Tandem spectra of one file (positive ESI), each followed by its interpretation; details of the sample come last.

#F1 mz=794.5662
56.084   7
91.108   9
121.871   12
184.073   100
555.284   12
Ion formula probably C45H81NO8P+. (p = 0.75).
Peaks:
  184.073: C5H15NO4P+

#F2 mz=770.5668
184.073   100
Ion formula probably C43H81NO8P+. (p = 0.85).
Peaks:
  184.073: C5H15NO4P+

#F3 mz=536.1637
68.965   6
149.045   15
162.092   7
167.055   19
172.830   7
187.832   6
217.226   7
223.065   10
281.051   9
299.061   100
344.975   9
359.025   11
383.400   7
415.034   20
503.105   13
Reads as siloxane background ion. (p = 0.95).

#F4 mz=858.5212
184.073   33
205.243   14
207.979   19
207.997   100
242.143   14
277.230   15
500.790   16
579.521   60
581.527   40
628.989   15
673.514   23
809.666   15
Probably PS 40:6, C46H78NO10P, as [M+Na]+. Another ion of the same compound would help confirm this. (p = 0.75).
Peaks:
  207.997: C3H8NNaO6P+

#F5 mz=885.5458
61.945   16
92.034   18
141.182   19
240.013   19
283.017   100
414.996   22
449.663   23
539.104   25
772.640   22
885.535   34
Probably PI 36:2, C45H83O13P, as [M+Na]+.

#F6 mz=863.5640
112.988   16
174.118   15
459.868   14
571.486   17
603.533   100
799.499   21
Ion C45H84O13P+, likely [M+H]+ of C45H83O13P; structure open. Likely class: Glycerophospholipids. (p = 0.80).
Peaks:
  603.533: C39H71O4+

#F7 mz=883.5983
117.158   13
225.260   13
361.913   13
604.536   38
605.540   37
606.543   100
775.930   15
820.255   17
Ion formula probably C44H88N2O13P+. Another ion of the same compound would help confirm this. (p = 0.54).
Peaks:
  606.543: C38H72NO4+

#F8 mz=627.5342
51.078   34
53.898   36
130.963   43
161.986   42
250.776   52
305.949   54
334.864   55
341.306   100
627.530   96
Ion formula probably C41H71O4+. Some main peaks are unassigned, so the spectrum may be mixed.

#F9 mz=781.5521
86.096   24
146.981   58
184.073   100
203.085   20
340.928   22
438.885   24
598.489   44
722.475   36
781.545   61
Mass differences fit C3H9N to 722.475.

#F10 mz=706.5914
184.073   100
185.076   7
Probably SM 34:0;O2, C39H81N2O6P, as [M+H]+. What was isolated is the M+1 isotope of that ion. (p = 0.83).

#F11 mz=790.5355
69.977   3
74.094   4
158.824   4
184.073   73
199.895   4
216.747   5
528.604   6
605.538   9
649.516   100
Ion formula probably C45H77NO8P+. Likely class: Glycerophospholipids. (p = 0.85).
Peaks:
  649.516: C43H69O4+
  184.073: C5H15NO4P+

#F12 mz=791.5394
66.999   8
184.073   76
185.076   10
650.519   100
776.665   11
Ion formula probably C45H77NO8P+. Likely class: Glycerophospholipids. What was isolated is the M+1 isotope of that ion. (p = 0.80).

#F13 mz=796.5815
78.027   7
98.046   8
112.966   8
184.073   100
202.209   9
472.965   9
Ion formula probably C45H83NO8P+. (p = 0.59).
Peaks:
  184.073: C5H15NO4P+

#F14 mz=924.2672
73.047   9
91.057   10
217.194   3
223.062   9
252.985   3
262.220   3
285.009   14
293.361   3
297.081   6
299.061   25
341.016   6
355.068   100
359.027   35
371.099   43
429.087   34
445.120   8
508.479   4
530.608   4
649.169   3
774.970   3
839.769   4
Reads as siloxane background ion. (p = 0.95).

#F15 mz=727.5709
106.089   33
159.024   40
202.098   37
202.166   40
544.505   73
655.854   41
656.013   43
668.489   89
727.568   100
Ion formula probably C39H81N2NaO6P+.

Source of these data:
Species: Homo sapiens
MS platform: Thermo Q Exactive Orbitrap
Run details: strain: CWR22res; extract: butanol-methanol 1:1; genotype: THEM6 overexpression; material: prostate cancer cells; chromatography: Reversed phase; Acquity CSH C18 (100 x 2.1mm, 1.7um); condition: CWR22res_T6_OE
Dataset: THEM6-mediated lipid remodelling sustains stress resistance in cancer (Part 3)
